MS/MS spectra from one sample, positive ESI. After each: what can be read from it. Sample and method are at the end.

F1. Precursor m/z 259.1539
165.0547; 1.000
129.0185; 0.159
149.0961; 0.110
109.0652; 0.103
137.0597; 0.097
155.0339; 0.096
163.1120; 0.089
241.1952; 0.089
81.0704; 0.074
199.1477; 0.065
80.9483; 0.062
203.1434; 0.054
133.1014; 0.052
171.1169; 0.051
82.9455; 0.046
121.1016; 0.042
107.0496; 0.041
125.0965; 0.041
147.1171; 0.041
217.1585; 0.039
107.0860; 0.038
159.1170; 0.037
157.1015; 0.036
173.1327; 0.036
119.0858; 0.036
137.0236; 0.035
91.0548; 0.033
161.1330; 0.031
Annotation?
Small ions: 129.0185 C5H5O4+, 109.0652 C7H9O+, 81.0704 C6H9+. No formula scored well. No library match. RT = 10.2 min

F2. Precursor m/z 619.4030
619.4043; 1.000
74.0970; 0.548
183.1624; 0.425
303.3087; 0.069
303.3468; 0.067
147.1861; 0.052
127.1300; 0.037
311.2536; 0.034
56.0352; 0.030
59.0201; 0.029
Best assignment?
Ion formula C30H60NaO11+; adduct and structure open. This ion alone may not settle the call. RT = 10.2 min

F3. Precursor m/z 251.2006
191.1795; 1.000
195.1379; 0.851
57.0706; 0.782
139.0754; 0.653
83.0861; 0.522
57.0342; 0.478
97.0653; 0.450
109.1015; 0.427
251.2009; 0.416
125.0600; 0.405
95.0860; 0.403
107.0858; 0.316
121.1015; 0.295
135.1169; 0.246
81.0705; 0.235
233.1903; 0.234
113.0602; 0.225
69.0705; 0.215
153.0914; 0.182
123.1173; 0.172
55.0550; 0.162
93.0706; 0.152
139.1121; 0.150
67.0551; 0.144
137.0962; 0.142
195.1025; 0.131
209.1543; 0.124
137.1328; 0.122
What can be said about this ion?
[M+H]+ of C16H26O2, probably Sclareolide, CC1(C)CCCC2(C)C1CCC1(C)OC(=O)CC12. (p = 0.76). RT = 10.2 min.
Annotated peaks: m/z 251.2009 C16H27O2+ (precursor); m/z 233.1903 C16H25O+; m/z 209.1543 C13H21O2+; m/z 195.1379 C12H19O2+; m/z 191.1795 C14H23+; m/z 153.0914 C9H13O2+; m/z 139.1121 C9H15O+; m/z 139.0754 C8H11O2+; m/z 137.1328 C10H17+; m/z 137.0962 C9H13O+; m/z 135.1169 C10H15+; m/z 125.0600 C7H9O2+; m/z 123.1173 C9H15+; m/z 121.1015 C9H13+; m/z 113.0602 C6H9O2+; m/z 109.1015 C8H13+; m/z 107.0858 C8H11+; m/z 97.0653 C6H9O+; m/z 95.0860 C7H11+; m/z 93.0706 C7H9+; m/z 83.0861 C6H11+; m/z 81.0705 C6H9+; m/z 69.0705 C5H9+; m/z 67.0551 C5H7+; m/z 57.0706 C4H9+; m/z 57.0342 C3H5O+; m/z 55.0550 C4H7+
Ranked candidates for C16H26O2 [M+H]+: 76% Sclareolide, CC1(C)CCCC2(C)C1CCC1(C)OC(=O)CC12; 24% other

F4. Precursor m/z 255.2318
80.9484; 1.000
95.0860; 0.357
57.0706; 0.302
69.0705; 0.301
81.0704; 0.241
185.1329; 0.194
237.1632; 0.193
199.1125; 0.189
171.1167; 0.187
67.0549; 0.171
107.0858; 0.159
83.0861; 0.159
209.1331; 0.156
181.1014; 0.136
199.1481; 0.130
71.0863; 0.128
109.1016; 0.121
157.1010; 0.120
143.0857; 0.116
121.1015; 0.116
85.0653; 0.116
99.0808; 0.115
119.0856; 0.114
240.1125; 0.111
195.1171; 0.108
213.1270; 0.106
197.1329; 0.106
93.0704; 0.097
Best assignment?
Ion formula C16H31O2+; adduct and structure open. RT = 10.2 min

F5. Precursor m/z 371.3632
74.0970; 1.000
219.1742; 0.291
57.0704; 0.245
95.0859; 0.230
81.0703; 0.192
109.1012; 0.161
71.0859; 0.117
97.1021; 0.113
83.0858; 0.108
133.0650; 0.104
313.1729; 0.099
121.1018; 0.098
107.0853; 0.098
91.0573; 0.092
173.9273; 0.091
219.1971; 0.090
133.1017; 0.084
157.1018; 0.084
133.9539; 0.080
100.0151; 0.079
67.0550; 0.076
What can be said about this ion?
Ion formula probably C22H47N2O2+. This scan alone may not settle the call. (p = 0.84). RT = 10.1 min.
Annotated peaks: m/z 133.1017 C10H13+; m/z 121.1018 C9H13+; m/z 109.1012 C8H13+; m/z 107.0853 C8H11+; m/z 97.1021 C7H13+; m/z 95.0859 C7H11+; m/z 83.0858 C6H11+; m/z 81.0703 C6H9+; m/z 74.0970 C4H12N+; m/z 71.0859 C5H11+; m/z 67.0550 C5H7+; m/z 57.0704 C4H9+

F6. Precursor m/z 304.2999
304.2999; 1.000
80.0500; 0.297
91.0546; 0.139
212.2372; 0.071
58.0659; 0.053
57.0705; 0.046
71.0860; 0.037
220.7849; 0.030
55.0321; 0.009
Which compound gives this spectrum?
[M]+ of C21H38N; probably Benzododecinium, CCCCCCCCCCCC[N+](C)(C)Cc1ccccc1 or a near isomer. (p = 0.70). RT = 10.2 min.
Annotated peaks: m/z 304.2999 C21H38N+ (precursor); m/z 212.2372 C14H30N+; m/z 91.0546 C7H7+; m/z 80.0500 C5H6N+; m/z 71.0860 C5H11+; m/z 58.0659 C3H8N+; m/z 57.0705 C4H9+
Ranked candidates for C21H38N [M]+: 70% Benzododecinium, CCCCCCCCCCCC[N+](C)(C)Cc1ccccc1; 6% Cetylpyridinium, CCCCCCCCCCCCCCCC[n+]1ccccc1; 24% other

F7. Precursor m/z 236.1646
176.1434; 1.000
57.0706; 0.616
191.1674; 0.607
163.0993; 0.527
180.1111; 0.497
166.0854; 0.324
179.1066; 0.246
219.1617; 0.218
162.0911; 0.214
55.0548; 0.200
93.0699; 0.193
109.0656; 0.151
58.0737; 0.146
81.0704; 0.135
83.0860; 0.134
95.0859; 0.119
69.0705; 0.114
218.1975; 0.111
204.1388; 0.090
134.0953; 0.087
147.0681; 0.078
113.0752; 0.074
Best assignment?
Precursor loses C2H4O2 to 176.1434. Small ions: 95.0859 C7H11+, 93.0699 C7H9+, 83.0860 C6H11+, 81.0704 C6H9+, 69.0705 C5H9+, 55.0548 C4H7+. No formula scored well. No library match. RT = 10.2 min

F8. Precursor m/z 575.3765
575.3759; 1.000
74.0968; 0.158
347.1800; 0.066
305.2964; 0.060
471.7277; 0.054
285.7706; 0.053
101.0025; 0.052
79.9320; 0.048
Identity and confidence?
Ion formula C28H56NaO10+; adduct and structure open. This ion alone may not settle the call. RT = 10.2 min

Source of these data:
Source given for the study: environmental samples
Acquired on: Q Exactive HF
Preparation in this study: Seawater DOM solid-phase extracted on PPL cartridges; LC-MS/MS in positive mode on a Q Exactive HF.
This injection: method: LC-MS/MS positive mode, Q Exactive HF; material: seawater dissolved organic matter; extract: PPL solid-phase extraction; setting: incubation experiment E1
Data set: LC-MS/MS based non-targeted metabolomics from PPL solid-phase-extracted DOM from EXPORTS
